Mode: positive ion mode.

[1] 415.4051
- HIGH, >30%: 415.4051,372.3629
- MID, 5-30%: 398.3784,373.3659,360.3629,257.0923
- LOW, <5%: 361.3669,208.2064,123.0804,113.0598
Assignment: Best ion formula, uncertain: C28H51N2+. Estimated probability 0.83. RT = 5.1 min.
Peaks:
  m/z 415.4051 C28H51N2+ precursor
  m/z 398.3784 C28H48N+ (loss of NH3)
  m/z 372.3629 C26H46N+ (loss of C2H5N)
  m/z 360.3629 C25H46N+ (loss of C3H5N)
  m/z 208.2064 C14H26N+

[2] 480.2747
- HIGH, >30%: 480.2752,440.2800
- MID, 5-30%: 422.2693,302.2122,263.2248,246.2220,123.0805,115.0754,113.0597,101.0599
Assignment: Best ion formula, uncertain: C27H39NNaO5+. Another ion of the same compound would help confirm this. Estimated probability 0.51. RT = 5.2 min.
Peaks:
  m/z 480.2752 C27H39NNaO5+ precursor
  m/z 440.2800 C27H38NO4+ (loss of HNaO)
  m/z 422.2693 C27H36NO3+ (loss of H3NaO2)
  m/z 302.2122 C19H28NO2+
  m/z 263.2248 C17H29NO+•
  m/z 246.2220 C17H28N+
  m/z 123.0805 C8H11O+
  m/z 115.0754 C6H11O2+
  m/z 113.0597 C6H9O2+
  m/z 101.0599 C5H9O2+

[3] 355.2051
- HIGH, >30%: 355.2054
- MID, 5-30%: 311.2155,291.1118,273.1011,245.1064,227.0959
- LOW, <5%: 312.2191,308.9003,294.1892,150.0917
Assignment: Losses from the precursor: CO2 to 311.2155. Fragments with one fitting formula: 150.0917 C9H12NO+. No formula scored well. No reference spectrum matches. RT = 5.3 min

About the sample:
Source: Pseudomonas sp. GM24
Mass spectrometer: Q Exactive
Study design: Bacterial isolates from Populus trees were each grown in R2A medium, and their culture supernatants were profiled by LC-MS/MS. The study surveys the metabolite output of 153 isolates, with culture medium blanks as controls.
Extract: methanol-water (1:1)
Method: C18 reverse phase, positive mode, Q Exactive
Material: culture supernatant
Strain: Pseudomonas sp. GM24
Medium: R2A
Project: Populus trees 153 microbial isolates
